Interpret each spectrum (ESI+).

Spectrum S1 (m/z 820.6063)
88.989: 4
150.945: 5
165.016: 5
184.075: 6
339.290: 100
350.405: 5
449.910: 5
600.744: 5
Ion C44H87NO10P+, likely [M+NH4]+ of C44H83O10P; structure open. Class: Glycerophospholipids. (p = 0.80).
Annotated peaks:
- 339.290 = C21H39O3+
- 184.075 = C12H10NO+

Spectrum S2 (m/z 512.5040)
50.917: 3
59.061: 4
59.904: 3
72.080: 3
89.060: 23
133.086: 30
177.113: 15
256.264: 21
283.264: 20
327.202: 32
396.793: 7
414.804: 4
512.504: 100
Low-mass fragments fit 133.086 C6H13O3+, 89.060 C4H9O2+, 59.061 C2H7N2+. Commonly read as 133.086 (polyethylene glycol unit), 89.060 (polyethylene glycol unit), though other structures fit.

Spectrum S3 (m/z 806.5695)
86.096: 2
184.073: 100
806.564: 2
Ion C46H81NO8P+, likely [M+H]+ of C46H80NO8P; structure open. Class: Glycerophospholipids. (p = 0.88).
Annotated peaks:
- 806.564 = C46H81NO8P+ precursor
- 184.073 = C5H15NO4P+

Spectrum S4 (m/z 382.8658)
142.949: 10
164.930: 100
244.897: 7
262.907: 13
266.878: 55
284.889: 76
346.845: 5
Reads as inorganic or metal-containing ion. (p = 0.80).

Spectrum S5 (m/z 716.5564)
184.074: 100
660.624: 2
Likely the lipid PC O-32:2 (C40H78NO7P, [M+H]+). (p = 0.77).
Annotated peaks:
- 184.074 = C5H15NO4P+

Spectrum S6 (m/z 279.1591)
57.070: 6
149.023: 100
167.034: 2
[M+H]+ of C16H22O4; best candidate, uncertain: MEHP, CCCCC(CC)COC(=O)c1ccccc1C(=O)O. Class: Benzene and substituted derivatives. (p = 0.66).
Annotated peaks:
- 149.023 = C8H5O3+
- 57.070 = C4H9+
Possible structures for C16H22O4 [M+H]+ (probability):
- MEHP, CCCCC(CC)COC(=O)c1ccccc1C(=O)O 0.66
- Octyl hydrogen phthalate, CCCCCCCCOC(=O)c1ccccc1C(=O)O 0.04
- none of these 0.30

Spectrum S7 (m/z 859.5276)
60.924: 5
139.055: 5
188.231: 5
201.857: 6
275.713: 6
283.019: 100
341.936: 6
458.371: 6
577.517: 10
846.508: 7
Ion C43H81NaO13P+, likely [M+Na]+ of C43H81O13P; structure open. A better scan would help confirm this. (p = 0.71).
Annotated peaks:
- 283.019 = C6H13NaO9P+
- 139.055 = C11H7+

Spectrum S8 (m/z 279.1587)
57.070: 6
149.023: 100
Tentatively Dibutyl phthalate, CCCCOC(=O)c1ccccc1C(=O)OCCCC or a related isomer (C16H22O4, [M+H]+). Class: Benzene and substituted derivatives. (p = 0.52).
Annotated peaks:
- 149.023 = C8H5O3+
- 57.070 = C4H9+
Possible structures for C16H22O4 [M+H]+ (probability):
- Dibutyl phthalate, CCCCOC(=O)c1ccccc1C(=O)OCCCC 0.48
- Octyl hydrogen phthalate, CCCCCCCCOC(=O)c1ccccc1C(=O)O 0.08
- Diisobutyl phthalate, CC(C)COC(=O)c1ccccc1C(=O)OCC(C)C 0.05
- Butyl isobutyl phthalate, CCCCOC(=O)c1ccccc1C(=O)OCC(C)C 0.05
- none of these 0.34

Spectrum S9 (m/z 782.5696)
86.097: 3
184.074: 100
Likely the lipid PC 36:4 (C44H80NO8P, [M+H]+). (p = 0.74).
Annotated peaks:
- 184.074 = C5H15NO4P+

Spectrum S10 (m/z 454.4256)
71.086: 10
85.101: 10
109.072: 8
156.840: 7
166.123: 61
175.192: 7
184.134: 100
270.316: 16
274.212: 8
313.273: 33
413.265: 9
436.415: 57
Tentatively 10-(octadecylamino)-10-oxodecanoic acid, CCCCCCCCCCCCCCCCCCNC(=O)CCCCCCCCC(=O)O or a related isomer (C28H55NO3, [M+H]+). Class: Fatty Acyls. (p = 0.68).
Annotated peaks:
- 436.415 = C28H54NO2+ (loss of H2O)
- 313.273 = C19H37O3+
- 270.316 = C18H40N+
- 184.134 = C10H18NO2+
- 166.123 = C10H16NO+
- 85.101 = C6H13+
- 71.086 = C5H11+
Possible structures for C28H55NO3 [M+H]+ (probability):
- 10-(octadecylamino)-10-oxodecanoic acid, CCCCCCCCCCCCCCCCCCNC(=O)CCCCCCCCC(=O)O 0.68
- none of these 0.32

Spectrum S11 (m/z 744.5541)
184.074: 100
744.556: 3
Ion C41H79NO8P+, likely [M+H]+ of C41H78NO8P; structure open. Class: Glycerophospholipids. (p = 0.89).
Annotated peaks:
- 744.556 = C41H79NO8P+ precursor
- 184.074 = C5H15NO4P+

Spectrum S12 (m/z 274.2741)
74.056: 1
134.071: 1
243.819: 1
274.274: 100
Tentative composition C16H36NO2+.

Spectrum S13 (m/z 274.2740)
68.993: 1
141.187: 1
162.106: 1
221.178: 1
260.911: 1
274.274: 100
Tentative composition C16H36NO2+.

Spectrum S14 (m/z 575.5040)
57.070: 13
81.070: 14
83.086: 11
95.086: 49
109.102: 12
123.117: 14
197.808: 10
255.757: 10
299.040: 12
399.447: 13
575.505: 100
Tentative composition C37H67O4+.
Annotated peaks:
- 575.505 = C37H67O4+ precursor
- 123.117 = C9H15+
- 109.102 = C8H13+
- 95.086 = C7H11+
- 83.086 = C6H11+
- 81.070 = C6H9+
- 57.070 = C4H9+

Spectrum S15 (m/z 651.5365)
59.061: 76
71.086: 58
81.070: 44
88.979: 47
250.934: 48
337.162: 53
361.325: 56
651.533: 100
Tentative composition C43H71O4+. A better scan would help confirm this.

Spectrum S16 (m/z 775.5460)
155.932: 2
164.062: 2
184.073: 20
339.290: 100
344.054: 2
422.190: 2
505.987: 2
Ion C42H80O10P+, likely [M+H]+ of C42H79O10P; structure open. A better scan would help confirm this. (p = 0.71).
Annotated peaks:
- 339.290 = C21H39O3+
- 184.073 = C9H12O4+•

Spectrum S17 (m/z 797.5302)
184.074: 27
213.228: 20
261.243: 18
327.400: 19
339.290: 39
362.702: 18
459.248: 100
Tentative composition C42H79NaO10P+.
Annotated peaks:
- 459.248 = C21H41NaO7P+
- 339.290 = C21H39O3+
- 261.243 = C15H33O3+
- 184.074 = C9H12O4+•

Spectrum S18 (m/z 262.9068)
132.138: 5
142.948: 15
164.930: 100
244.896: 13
Reads as inorganic or metal-containing ion. (p = 0.80).

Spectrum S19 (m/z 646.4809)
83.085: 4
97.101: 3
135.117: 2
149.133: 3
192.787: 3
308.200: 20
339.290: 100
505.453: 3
Tentative composition C35H69NO7P+. (p = 0.79).
Annotated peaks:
- 339.290 = C21H39O3+

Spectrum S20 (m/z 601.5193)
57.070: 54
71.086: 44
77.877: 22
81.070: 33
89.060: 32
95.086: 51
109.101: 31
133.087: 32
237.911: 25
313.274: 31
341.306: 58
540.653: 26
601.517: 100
Tentative composition C39H69O4+. Class: Glycerolipids. A better scan would help confirm this. (p = 0.85).
Annotated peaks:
- 601.517 = C39H69O4+ precursor
- 341.306 = C21H41O3+
- 313.274 = C19H37O3+
- 109.101 = C8H13+
- 95.086 = C7H11+
- 81.070 = C6H9+
- 71.086 = C5H11+
- 57.070 = C4H9+

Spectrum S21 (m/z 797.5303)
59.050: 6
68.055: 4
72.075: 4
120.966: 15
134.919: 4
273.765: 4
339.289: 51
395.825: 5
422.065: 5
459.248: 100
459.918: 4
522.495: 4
Tentative composition C42H79NaO10P+.
Annotated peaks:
- 459.248 = C21H41NaO7P+
- 339.289 = C21H39O3+
- 59.050 = C3H7O+

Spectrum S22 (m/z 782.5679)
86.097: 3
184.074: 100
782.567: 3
Likely the lipid PC 36:4 (C44H80NO8P, [M+H]+). (p = 0.74).
Annotated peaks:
- 782.567 = C44H81NO8P+ precursor
- 184.074 = C5H15NO4P+

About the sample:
Species: Homo sapiens
Mass spectrometer: Thermo Q Exactive Orbitrap
Method: positive polarity, reversed-phase C18
Strain: LNCaP AI
Extract: butanol-methanol (1:1)
Material: LNCaP AI cells
This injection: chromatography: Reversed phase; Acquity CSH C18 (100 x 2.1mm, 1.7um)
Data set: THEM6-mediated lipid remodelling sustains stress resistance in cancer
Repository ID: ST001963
